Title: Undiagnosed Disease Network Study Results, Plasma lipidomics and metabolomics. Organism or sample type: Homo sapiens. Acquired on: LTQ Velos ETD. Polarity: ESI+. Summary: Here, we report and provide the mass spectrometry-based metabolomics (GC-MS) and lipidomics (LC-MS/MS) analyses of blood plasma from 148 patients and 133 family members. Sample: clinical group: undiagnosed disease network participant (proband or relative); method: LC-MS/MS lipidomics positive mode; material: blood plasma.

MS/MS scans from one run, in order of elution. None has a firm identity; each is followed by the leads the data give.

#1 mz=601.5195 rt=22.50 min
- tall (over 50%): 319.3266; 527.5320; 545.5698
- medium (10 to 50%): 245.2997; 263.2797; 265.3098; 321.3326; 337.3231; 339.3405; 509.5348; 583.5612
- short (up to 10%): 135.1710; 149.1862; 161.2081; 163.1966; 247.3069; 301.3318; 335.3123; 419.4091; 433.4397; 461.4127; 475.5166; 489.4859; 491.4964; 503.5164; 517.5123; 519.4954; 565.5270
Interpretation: Ion formula probably C39H69O4+. A better scan would help confirm this.

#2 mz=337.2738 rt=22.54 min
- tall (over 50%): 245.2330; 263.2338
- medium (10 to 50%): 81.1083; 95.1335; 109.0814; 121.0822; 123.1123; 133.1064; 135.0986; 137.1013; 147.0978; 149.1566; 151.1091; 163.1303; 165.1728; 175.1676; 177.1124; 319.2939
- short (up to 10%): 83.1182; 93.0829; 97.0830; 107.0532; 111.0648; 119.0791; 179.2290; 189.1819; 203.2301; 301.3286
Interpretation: Ion formula probably C21H37O3+.

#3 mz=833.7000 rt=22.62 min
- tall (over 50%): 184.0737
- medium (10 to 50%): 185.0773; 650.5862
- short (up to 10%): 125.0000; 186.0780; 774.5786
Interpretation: Ion formula probably C47H96N2O7P+. The selected precursor is its M+2 isotope peak. (p = 0.79)

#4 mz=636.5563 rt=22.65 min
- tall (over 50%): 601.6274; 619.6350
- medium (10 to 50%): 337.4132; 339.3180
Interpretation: Reads as inorganic or metal-containing ion. A better scan would help confirm this. (p = 0.78)

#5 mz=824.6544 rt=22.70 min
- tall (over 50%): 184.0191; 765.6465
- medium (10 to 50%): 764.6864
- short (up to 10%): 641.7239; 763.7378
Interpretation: Ion formula probably C48H91NO7P+. A better scan would help confirm this. Some main peaks are unassigned, so the spectrum may be mixed.

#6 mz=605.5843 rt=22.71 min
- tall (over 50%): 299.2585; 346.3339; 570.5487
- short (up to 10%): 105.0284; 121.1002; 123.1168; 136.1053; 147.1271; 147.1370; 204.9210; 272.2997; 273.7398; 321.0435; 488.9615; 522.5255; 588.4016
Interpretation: Losses from the precursor: H2O + NH3 to 570.5487. Low-mass fragments fit 123.1168 C9H15+. Formula: undetermined. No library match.

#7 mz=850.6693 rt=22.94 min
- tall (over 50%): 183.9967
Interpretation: Ion formula probably C50H93NO7P+. A better scan would help confirm this. Some main peaks are unassigned, so the spectrum may be mixed.

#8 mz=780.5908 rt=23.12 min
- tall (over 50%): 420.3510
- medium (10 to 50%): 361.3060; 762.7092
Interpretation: Probably PE 40:3, C45H84NO8P, as [M+H-H2O]+. A better scan would help confirm this. (p = 0.71)

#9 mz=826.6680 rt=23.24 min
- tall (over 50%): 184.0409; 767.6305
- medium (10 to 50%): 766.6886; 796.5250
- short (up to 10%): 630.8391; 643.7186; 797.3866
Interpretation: Ion formula probably C48H93NO7P+. A better scan would help confirm this.

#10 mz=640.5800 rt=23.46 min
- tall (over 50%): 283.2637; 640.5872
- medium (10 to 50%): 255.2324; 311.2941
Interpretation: Ion formula probably C39H76NO5+.

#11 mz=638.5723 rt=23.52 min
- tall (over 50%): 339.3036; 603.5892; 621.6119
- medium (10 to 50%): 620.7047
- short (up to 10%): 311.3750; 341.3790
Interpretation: Ion formula probably C39H76NO5+.

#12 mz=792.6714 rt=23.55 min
- tall (over 50%): 264.2690 [C18H34N+]
- medium (10 to 50%): 252.2694 [C17H34N+]; 282.2798 [C18H36NO+]
- short (up to 10%): 614.6246 [C42H80NO+]
Interpretation: Probably HexCer 42:2;O2, C48H91NO8, as [M+H-H2O]+. (p = 0.82)

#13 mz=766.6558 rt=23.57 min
- tall (over 50%): 264.2656; 586.5778 [C36H76NO4+]
- medium (10 to 50%): 588.5762; 604.6115
- short (up to 10%): 574.5966
Interpretation: A weak lead: HexCer 40:1;O2, C46H89NO8, [M+H-H2O]+. (p = 0.68)

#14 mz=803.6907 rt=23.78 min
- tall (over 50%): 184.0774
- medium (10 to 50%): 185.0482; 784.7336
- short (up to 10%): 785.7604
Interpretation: Ion formula probably C46H94N2O6P+. The selected precursor is its M+2 isotope peak.

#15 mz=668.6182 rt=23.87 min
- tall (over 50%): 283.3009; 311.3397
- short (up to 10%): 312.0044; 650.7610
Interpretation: The ion is C41H82NO5+. A better scan would help confirm this.
